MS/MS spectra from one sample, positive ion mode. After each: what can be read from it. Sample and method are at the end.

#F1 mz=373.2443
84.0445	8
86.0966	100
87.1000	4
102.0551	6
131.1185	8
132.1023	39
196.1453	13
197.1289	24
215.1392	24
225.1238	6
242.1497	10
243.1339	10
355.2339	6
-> [M+H]+ of C17H32N4O5; a weak lead is Gln-Leu-Ile, CCC(C)C(NC(=O)C(CC(C)C)NC(=O)C(N)CCC(N)=O)C(=O)O or something close to it. Elutes at 2.6 min.
Peaks:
  355.2339: C17H31N4O4+ (loss of H2O)
  243.1339: C11H19N2O4+
  242.1497: C11H20N3O3+
  225.1238: C11H17N2O3+
  215.1392: C10H19N2O3+
  197.1289: C10H17N2O2+
  196.1453: C10H18N3O+
  132.1023: C6H14NO2+
  131.1185: C6H15N2O+
  102.0551: C4H8NO2+
  86.0966: C5H12N+
  84.0445: C4H6NO+

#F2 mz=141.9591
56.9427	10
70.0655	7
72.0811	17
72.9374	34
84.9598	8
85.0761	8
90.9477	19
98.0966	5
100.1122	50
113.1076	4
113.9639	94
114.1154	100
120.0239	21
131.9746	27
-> Likely inorganic or metal-containing ion. Elutes at 2.7 min.

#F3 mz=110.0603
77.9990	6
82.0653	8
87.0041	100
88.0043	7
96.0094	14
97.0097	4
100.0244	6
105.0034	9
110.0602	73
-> The ion is C6H8NO+. This scan alone may not settle the call. Some main peaks are unassigned, so the spectrum may be mixed. Elutes at 2.5 min.

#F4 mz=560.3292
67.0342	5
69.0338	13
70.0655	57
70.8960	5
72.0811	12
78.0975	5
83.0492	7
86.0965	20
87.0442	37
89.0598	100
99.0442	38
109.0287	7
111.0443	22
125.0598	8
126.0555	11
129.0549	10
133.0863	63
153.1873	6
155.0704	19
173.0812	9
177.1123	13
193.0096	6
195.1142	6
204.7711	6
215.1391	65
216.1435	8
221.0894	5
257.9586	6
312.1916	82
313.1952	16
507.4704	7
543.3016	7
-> Ion formula probably C25H46N5O9+. This ion alone may not settle the call. Elutes at 2.6 min.
Peaks:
  312.1916: C15H26N3O4+
  215.1391: C10H19N2O3+
  195.1142: C10H15N2O2+
  193.0096: C4H5N2O7+
  177.1123: C8H17O4+
  173.0812: C8H13O4+
  155.0704: C8H11O3+
  133.0863: C6H13O3+
  129.0549: C6H9O3+
  126.0555: C6H8NO2+
  125.0598: C7H9O2+
  111.0443: C6H7O2+
  109.0287: C6H5O2+
  99.0442: C5H7O2+
  89.0598: C4H9O2+
  87.0442: C4H7O2+
  86.0965: C5H12N+
  83.0492: C5H7O+
  72.0811: C4H10N+
  70.0655: C4H8N+
  69.0338: C4H5O+

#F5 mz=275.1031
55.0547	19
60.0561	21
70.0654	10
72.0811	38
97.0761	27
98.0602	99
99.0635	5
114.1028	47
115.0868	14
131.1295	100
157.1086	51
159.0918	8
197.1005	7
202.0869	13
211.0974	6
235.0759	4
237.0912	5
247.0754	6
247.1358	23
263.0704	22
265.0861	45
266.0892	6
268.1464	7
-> The ion is C14H15N2O4+. This scan alone may not settle the call. Elutes at 2.5 min.

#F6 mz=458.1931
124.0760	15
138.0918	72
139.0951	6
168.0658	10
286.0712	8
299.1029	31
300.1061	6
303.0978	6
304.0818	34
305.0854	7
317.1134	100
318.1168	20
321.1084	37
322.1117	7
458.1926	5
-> Ion formula probably C23H28N3O7+. Elutes at 2.7 min.
Peaks:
  458.1926: C23H28N3O7+ (precursor)
  321.1084: C15H17N2O6+
  317.1134: C16H17N2O5+
  304.0818: C15H14NO6+
  303.0978: C15H15N2O5+
  299.1029: C16H15N2O4+
  286.0712: C15H12NO5+
  168.0658: C8H10NO3+
  138.0918: C8H12NO+
  124.0760: C7H10NO+

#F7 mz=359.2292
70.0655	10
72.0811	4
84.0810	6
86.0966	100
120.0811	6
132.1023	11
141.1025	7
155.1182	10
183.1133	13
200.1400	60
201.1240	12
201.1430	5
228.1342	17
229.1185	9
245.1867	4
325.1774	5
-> [M+H]+ of C16H30N4O5; a weak lead is Asn-Leu-Ile, CCC(C)C(NC(=O)C(CC(C)C)NC(=O)C(N)CC(N)=O)C(=O)O or something close to it. Elutes at 2.5 min.
Peaks:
  245.1867: C12H25N2O3+
  229.1185: C10H17N2O4+
  228.1342: C10H18N3O3+
  201.1240: C9H17N2O3+
  200.1400: C9H18N3O2+
  183.1133: C9H15N2O2+
  155.1182: C8H15N2O+
  141.1025: C7H13N2O+
  132.1023: C6H14NO2+
  120.0811: C8H10N+
  86.0966: C5H12N+
  84.0810: C5H10N+
  72.0811: C4H10N+
  70.0655: C4H8N+

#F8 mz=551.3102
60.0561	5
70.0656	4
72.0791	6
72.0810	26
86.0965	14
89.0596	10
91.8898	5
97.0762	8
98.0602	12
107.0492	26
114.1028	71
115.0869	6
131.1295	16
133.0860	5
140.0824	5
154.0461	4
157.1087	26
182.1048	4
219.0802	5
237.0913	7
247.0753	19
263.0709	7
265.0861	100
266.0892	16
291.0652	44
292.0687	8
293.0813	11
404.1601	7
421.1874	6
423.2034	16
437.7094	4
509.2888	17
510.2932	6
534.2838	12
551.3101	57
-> [M+H]+ of C28H38N8O4; best candidate, uncertain: Hordatine A, NC(N)=NCCCCNC(=O)C=Cc1ccc2c(c1)C(C(=O)NCCCCN=C(N)N)C(c1ccc(O)cc1)O2. Elutes at 2.5 min.
Peaks:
  551.3101: C28H39N8O4+ (precursor)
  534.2838: C28H36N7O4+ (loss of NH3)
  509.2888: C27H37N6O4+ (loss of CH2N2)
  423.2034: C23H27N4O4+
  421.1874: C23H25N4O4+
  293.0813: C18H13O4+
  291.0652: C18H11O4+
  265.0861: C17H13O3+
  263.0709: C17H11O3+
  247.0753: C17H11O2+
  237.0913: C16H13O2+
  219.0802: C16H11O+
  182.1048: C7H12N5O+
  157.1087: C6H13N4O+
  140.0824: C6H10N3O+
  131.1295: C5H15N4+
  115.0869: C5H11N2O+
  114.1028: C5H12N3+
  107.0492: C7H7O+
  98.0602: C5H8NO+
  97.0762: C5H9N2+
  86.0965: C5H12N+
  72.0810: C4H10N+
  70.0656: C4H8N+
Possible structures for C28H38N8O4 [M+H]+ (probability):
  Hordatine A, NC(N)=NCCCCNC(=O)C=Cc1ccc2c(c1)C(C(=O)NCCCCN=C(N)N)C(c1ccc(O)cc1)O2, p=0.69
  none of these, p=0.31

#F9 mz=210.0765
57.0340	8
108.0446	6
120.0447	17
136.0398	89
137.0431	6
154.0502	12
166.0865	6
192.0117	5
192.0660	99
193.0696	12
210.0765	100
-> [M+H]+ of C10H11NO4, probably 2-hydroxy-5-(propanoylamino)benzoic acid, CCC(=O)Nc1ccc(O)c(C(=O)O)c1. Likely class: Benzene and substituted derivatives. Elutes at 2.5 min.
Peaks:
  210.0765: C10H12NO4+ (precursor)
  192.0660: C10H10NO3+ (loss of H2O)
  166.0865: C9H12NO2+ (loss of CO2)
  154.0502: C7H8NO3+ from *Nc1ccc(O)c(C(=O)O)c1
  136.0398: C7H6NO2+ (loss of C3H6O2)
  120.0447: C7H6NO+ (loss of C3H6O3)
  108.0446: C6H6NO+
  57.0340: C3H5O+
Possible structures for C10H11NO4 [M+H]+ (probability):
  2-hydroxy-5-(propanoylamino)benzoic acid, CCC(=O)Nc1ccc(O)c(C(=O)O)c1, p=0.75
  5-amino-2-hydroxy-3-propanoylbenzoic acid, CCC(=O)c1cc(N)cc(C(=O)O)c1O, p=0.05
  none of these, p=0.20

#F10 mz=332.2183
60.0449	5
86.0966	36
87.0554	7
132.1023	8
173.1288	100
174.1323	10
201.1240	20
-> [M+H]+ of C15H29N3O5; a weak lead is Ser-Ile-Leu, CCC(C)C(NC(=O)C(N)CO)C(=O)NC(CC(C)C)C(=O)O or something close to it. Likely class: Carboxylic acids and derivatives. Elutes at 2.5 min.
Peaks:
  201.1240: C9H17N2O3+
  173.1288: C8H17N2O2+
  132.1023: C6H14NO2+
  87.0554: C3H7N2O+
  86.0966: C5H12N+
  60.0449: C2H6NO+
Possible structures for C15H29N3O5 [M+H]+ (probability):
  Ser-Ile-Ile, CCC(C)C(NC(=O)C(NC(=O)C(N)CO)C(C)CC)C(=O)O, p=0.16
  Ser-Ile-Leu, CCC(C)C(NC(=O)C(N)CO)C(=O)NC(CC(C)C)C(=O)O, p=0.10
  Ser-Leu-Leu, CC(C)CC(NC(=O)C(CC(C)C)NC(=O)C(N)CO)C(=O)O, p=0.04
  Ser-Leu-Ile, CCC(C)C(NC(=O)C(CC(C)C)NC(=O)C(N)CO)C(=O)O, p=0.04
  none of these, p=0.66

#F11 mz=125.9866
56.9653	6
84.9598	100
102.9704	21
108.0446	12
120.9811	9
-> Likely calcium adduct ion: CaC3H4NO2+. Elutes at 2.4 min.

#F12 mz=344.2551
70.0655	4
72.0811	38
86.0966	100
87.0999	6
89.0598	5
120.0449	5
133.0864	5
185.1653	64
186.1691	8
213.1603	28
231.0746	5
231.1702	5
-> [M+H]+ of C17H33N3O4; a weak lead is Val-Leu-Ile, CCC(C)C(NC(=O)C(CC(C)C)NC(=O)C(N)C(C)C)C(=O)O or something close to it. Likely class: Polypeptides. Elutes at 2.7 min.
Peaks:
  231.1702: C11H23N2O3+
  213.1603: C11H21N2O2+
  185.1653: C10H21N2O+
  120.0449: C7H6NO+
  86.0966: C5H12N+
  72.0811: C4H10N+
  70.0655: C4H8N+
Possible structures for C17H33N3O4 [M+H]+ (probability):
  Val-Ile-Ile, CCC(C)C(NC(=O)C(NC(=O)C(N)C(C)C)C(C)CC)C(=O)O, p=0.06
  Val-Ile-Leu, CCC(C)C(NC(=O)C(N)C(C)C)C(=O)NC(CC(C)C)C(=O)O, p=0.04
  Val-Leu-Ile, CCC(C)C(NC(=O)C(CC(C)C)NC(=O)C(N)C(C)C)C(=O)O, p=0.03
  none of these, p=0.87

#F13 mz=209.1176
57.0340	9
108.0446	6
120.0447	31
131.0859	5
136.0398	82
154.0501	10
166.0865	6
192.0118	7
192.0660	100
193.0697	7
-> The ion is C12H17O3+. This scan alone may not settle the call. Some main peaks are unassigned, so the spectrum may be mixed. Elutes at 2.5 min.

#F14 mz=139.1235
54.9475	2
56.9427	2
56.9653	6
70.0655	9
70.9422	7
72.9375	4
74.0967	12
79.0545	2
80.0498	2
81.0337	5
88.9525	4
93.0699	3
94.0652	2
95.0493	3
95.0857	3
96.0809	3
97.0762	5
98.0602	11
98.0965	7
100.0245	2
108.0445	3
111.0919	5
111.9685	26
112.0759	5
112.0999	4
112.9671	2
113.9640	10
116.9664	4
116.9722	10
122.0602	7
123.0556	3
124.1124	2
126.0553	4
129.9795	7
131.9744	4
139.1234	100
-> Ion formula probably C8H15N2+. The call may need more than this one scan. Elutes at 2.5 min.

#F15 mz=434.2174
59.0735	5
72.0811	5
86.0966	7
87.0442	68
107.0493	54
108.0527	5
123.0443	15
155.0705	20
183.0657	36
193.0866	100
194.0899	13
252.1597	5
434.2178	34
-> By mass alone: 155.0705 C8H11O3+, 123.0443 C7H7O2+, 107.0493 C7H7O+, 87.0442 C4H7O2+, 86.0966 C5H12N+, 72.0811 C4H10N+. Elutes at 2.6 min.

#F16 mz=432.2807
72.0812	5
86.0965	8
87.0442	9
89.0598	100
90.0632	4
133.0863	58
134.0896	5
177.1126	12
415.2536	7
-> [M+NH4]+ of C18H38O10, probably Nonaethylene glycol, OCCOCCOCCOCCOCCOCCOCCOCCOCCO. Likely class: Organooxygen compounds. Elutes at 2.5 min.
Peaks:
  415.2536: C18H39O10+ (loss of NH3)
  177.1126: C8H17O4+ from *CCOCCOCCOCCO
  133.0863: C6H13O3+ from *CCOCCOCCO
  89.0598: C4H9O2+ from *CCOCCO
  87.0442: C4H7O2+
Possible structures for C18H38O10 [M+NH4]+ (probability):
  Nonaethylene glycol, OCCOCCOCCOCCOCCOCCOCCOCCOCCO, p=0.86
  none of these, p=0.14

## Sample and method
Sample origin: Homo sapiens
MS platform: Q Exactive
Study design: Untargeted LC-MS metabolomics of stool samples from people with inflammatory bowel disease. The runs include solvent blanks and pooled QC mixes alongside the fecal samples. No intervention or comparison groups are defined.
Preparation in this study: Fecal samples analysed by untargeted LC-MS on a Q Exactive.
Material: feces
Clinical group: inflammatory bowel disease
Dataset: IBD Stool Samples Metabolomics
Tags: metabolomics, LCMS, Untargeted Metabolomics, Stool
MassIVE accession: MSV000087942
